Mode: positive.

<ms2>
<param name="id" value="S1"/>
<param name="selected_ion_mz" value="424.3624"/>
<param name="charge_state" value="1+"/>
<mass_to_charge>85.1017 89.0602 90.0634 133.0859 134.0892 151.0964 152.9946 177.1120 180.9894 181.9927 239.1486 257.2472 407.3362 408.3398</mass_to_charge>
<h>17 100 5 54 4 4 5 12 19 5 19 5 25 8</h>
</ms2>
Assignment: Main product ions: 407.3362 C22H47O6+, 239.1486 C10H23O6+, 85.1017 C6H13+. Likely Laureth-5, CCCCCCCCCCCCOCCOCCOCCOCCOCCO or a close isomer (C22H46O6, [M+NH4]+). Likely class: Organooxygen compounds. tR 5.6 min.
Structure candidates for C22H46O6 [M+NH4]+, most likely first: Laureth-5, CCCCCCCCCCCCOCCOCCOCCOCCOCCO: 0.80; none of these: 0.20

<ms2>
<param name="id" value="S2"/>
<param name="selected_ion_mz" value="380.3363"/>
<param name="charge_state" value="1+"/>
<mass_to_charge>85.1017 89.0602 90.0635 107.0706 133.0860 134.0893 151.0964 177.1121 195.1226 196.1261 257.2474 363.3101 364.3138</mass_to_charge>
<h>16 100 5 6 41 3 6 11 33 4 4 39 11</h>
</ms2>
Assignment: Fragments: 363.3101 C20H43O5+, 195.1226 C8H19O5+, 85.1017 C6H13+. Likely 3,6,9,12-Tetraoxatetracosan-1-ol, CCCCCCCCCCCCOCCOCCOCCOCCO or a close isomer (C20H42O5, [M+NH4]+). Likely class: Organooxygen compounds. tR 5.6 min.
Structure candidates for C20H42O5 [M+NH4]+, most likely first: 3,6,9,12-Tetraoxatetracosan-1-ol, CCCCCCCCCCCCOCCOCCOCCOCCO: 0.82; 2-[2-[2-[2-(3-methylundecoxy)ethoxy]ethoxy]ethoxy]ethanol, CCCCCCCCC(C)CCOCCOCCOCCOCCO: 0.06; none of these: 0.12

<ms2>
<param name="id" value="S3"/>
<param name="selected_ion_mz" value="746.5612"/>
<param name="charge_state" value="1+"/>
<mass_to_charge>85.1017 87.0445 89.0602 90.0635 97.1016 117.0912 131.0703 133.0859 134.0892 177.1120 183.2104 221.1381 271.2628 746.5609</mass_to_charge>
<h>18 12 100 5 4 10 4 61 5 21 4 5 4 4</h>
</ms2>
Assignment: Fragment formulas: 133.0859 C6H13O3+, 89.0602 C4H9O2+. Tentatively CCCCCCCCCCCCCOCCOCCOCCOCCOCCOCCOCCOCCOCCOCCOCCOCCO or a related isomer (C37H76O13, [M+NH4]+). tR 5.6 min.
Structure candidates for C37H76O13 [M+NH4]+, most likely first: CCCCCCCCCCCCCOCCOCCOCCOCCOCCOCCOCCOCCOCCOCCOCCOCCO: 0.37; CC(C)CCCCCCCCCCOCCOCCOCCOCCOCCOCCOCCOCCOCCOCCOCCOCCO: 0.04; none of these: 0.59

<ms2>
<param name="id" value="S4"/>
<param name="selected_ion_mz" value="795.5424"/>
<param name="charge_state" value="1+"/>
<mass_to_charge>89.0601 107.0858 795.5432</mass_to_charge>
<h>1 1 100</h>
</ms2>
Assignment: Ion C39H80NaO14+, likely [M+Na]+ of C39H80O14; structure open. Likely class: Organooxygen compounds. Another ion of the same compound would help confirm this. tR 5.6 min.

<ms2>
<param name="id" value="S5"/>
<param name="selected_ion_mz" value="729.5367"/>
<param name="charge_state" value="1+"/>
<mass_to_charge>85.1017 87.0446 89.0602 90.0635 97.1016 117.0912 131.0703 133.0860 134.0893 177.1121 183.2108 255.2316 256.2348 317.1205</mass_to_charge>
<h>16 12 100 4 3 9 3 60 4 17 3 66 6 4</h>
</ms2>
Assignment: Tentative composition C37H77O13+. Likely class: Organooxygen compounds. This scan alone may not settle the call. tR 5.6 min.

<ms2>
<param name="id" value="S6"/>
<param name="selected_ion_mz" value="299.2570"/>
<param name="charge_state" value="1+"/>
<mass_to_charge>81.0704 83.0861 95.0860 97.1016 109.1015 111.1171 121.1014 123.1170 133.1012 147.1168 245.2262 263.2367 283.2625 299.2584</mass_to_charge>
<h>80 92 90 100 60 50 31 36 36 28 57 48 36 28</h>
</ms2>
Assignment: Fragment formulas: 97.1016 C7H13+, 95.0860 C7H11+, 83.0861 C6H11+. Ion C18H35O3+, likely [M+H]+ of C18H34O3; structure open. tR 5.6 min.
Structure candidates for C18H34O3 [M+H]+, most likely first: FA 18:1+1O, CCCCCCCCC1OC1CCCCCCCC(=O)O: 0.31; 10-Oxooctadecanoic acid, CCCCCCCCC(=O)CCCCCCCCC(=O)O: 0.05; 12-Oxooctadecanoic acid, CCCCCCC(=O)CCCCCCCCCCC(=O)O: 0.04; none of these: 0.60

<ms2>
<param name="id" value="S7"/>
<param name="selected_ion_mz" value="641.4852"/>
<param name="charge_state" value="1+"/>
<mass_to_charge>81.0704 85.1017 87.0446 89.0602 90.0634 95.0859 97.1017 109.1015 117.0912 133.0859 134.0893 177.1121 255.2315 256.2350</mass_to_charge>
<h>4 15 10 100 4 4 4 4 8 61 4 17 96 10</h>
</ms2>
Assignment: Tentative composition C33H69O11+. This scan alone may not settle the call. tR 5.6 min.
Structure candidates for C33H68O11 [M+H]+, most likely first: C13-Alcohol-10-ethoxylate, CCCCCCCCCCCCCOCCOCCOCCOCCOCCOCCOCCOCCOCCOCCO: 0.10; none of these: 0.90

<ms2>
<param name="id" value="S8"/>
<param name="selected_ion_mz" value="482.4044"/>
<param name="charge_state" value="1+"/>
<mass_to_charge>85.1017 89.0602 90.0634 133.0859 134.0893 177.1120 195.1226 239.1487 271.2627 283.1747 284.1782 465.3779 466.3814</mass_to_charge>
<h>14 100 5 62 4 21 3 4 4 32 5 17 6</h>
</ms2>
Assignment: Fragments: 465.3779 C25H53O7+, 283.1747 C12H27O7+, 85.1017 C6H13+. Ion C25H56NO7+, likely [M+NH4]+ of C25H52O7; structure open. Likely class: Organooxygen compounds. tR 5.7 min.
Structure candidates for C25H52O7 [M+NH4]+, most likely first: CCCCCCCCCCCCCOCCOCCOCCOCCOCCOCCO: 0.27; CCCCCCCCCCCC(C)OCCOCCOCCOCCOCCOCCO (in silico): 0.08; none of these: 0.65

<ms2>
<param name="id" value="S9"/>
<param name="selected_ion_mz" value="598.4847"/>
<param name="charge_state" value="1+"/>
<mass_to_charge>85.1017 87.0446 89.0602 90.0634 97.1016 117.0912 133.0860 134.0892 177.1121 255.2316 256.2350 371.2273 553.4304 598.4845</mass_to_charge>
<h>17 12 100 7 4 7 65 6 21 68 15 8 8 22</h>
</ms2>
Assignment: Ion C31H68NO9+, likely [M+NH4]+ of C31H64O9; structure open. This scan alone may not settle the call. tR 5.7 min.
Structure candidates for C31H64O9 [M+NH4]+, most likely first: CCCCCCCCCCCCCCCOCCOCCOCCOCCOCCOCCOCCOCCO: 0.47; none of these: 0.53

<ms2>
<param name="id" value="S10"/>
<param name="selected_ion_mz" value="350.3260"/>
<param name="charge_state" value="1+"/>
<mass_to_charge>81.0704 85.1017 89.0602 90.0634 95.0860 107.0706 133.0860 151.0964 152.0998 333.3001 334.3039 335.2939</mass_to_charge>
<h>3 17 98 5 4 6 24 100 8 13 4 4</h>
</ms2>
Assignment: Peaks explained: 333.3001 C19H41O4+, 151.0964 C6H15O4+, 85.1017 C6H13+. Tentatively 2-[2-(2-tridecoxyethoxy)ethoxy]ethanol, CCCCCCCCCCCCCOCCOCCOCCO or a related isomer (C19H40O4, [M+NH4]+). Likely class: Organooxygen compounds. tR 5.7 min.
Structure candidates for C19H40O4 [M+NH4]+, most likely first: 2-[2-(2-tridecoxyethoxy)ethoxy]ethanol, CCCCCCCCCCCCCOCCOCCOCCO: 0.56; 2-[2-[2-(11-methyldodecoxy)ethoxy]ethoxy]ethanol, CC(C)CCCCCCCCCCOCCOCCOCCO: 0.07; none of these: 0.37

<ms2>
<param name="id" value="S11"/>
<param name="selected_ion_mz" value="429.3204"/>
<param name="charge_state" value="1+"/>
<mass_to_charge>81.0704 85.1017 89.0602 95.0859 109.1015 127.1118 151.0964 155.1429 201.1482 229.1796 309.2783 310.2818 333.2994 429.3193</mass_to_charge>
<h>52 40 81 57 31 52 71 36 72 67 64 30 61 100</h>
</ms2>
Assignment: Main product ions: 333.2994 C19H41O4+, 309.2783 C20H37O2+, 229.1796 C13H25O3+, 201.1482 C11H21O3+, 151.0964 C6H15O4+, 95.0859 C7H11+. Tentative composition C24H45O6+. tR 5.7 min.

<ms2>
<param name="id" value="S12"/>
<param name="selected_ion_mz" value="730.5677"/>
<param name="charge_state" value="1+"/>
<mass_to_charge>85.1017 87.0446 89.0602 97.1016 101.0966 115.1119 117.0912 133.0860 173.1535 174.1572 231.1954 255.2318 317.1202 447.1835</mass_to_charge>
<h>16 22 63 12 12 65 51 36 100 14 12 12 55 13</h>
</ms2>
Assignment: Tentatively CCCCCCCCCCCCCCCOCCOCCOCCOCCOCCOCCOCCOCCOCCOCCOCCO or a related isomer (C37H76O12, [M+NH4]+). Likely class: Organooxygen compounds. This scan alone may not settle the call. tR 5.7 min.
Structure candidates for C37H76O12 [M+NH4]+, most likely first: CCCCCCCCCCCCCCCOCCOCCOCCOCCOCCOCCOCCOCCOCCOCCOCCO: 0.33; none of these: 0.67

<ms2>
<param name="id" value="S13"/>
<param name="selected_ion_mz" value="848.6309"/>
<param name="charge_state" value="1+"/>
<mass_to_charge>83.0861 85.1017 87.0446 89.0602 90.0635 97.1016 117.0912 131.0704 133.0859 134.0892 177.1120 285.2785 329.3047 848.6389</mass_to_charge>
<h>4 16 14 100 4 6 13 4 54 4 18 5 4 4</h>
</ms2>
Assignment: Assigned ions: 133.0859 C6H13O3+, 89.0602 C4H9O2+. Ion C42H90NO15+, likely [M+NH4]+ of C42H86O15; structure open. Likely class: Organooxygen compounds. tR 5.7 min.
Structure candidates for C42H86O15 [M+NH4]+, most likely first: CCCCCCCCCCCCCCOCCOCCOCCOCCOCCOCCOCCOCCOCCOCCOCCOCCOCCOCCO: 0.47; none of these: 0.53

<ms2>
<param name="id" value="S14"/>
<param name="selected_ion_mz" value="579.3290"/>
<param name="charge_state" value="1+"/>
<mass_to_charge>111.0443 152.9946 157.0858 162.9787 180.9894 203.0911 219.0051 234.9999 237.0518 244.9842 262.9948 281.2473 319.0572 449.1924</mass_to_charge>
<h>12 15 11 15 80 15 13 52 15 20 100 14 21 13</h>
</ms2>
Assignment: Assigned ions: 262.9948 C8H8O8P+, 180.9894 C4H6O6P+. Ion C28H52O10P+, likely [M+H]+ of C28H51O10P; structure open. tR 5.7 min.
Structure candidates for C28H51O10P [M+H]+, most likely first: CCCCOC(=O)CC(C(=O)OCCCC)P(=O)(OCCCC)C(CC(=O)OCCCC)C(=O)OCCCC (in silico): 0.18; none of these: 0.82

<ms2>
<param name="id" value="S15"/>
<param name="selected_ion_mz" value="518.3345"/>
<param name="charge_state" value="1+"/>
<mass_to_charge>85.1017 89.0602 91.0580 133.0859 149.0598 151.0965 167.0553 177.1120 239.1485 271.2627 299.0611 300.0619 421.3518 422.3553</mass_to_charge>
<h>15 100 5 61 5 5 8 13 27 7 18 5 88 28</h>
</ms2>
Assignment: Fragments: 421.3518 C23H49O6+, 239.1485 C10H23O6+, 133.0859 C6H13O3+, 89.0602 C4H9O2+. Tentatively CCCCCCCCCCCCCOCCOCCOCCOCCOCCOS(=O)(=O)O or a related isomer (C23H48O9S, [M+NH4]+). tR 5.7 min.
Structure candidates for C23H48O9S [M+NH4]+, most likely first: CCCCCCCCCCCCCOCCOCCOCCOCCOCCOS(=O)(=O)O: 0.68; none of these: 0.32

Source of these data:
Species: Homo sapiens
Acquired on: Q Exactive
Material: skin swab
Study: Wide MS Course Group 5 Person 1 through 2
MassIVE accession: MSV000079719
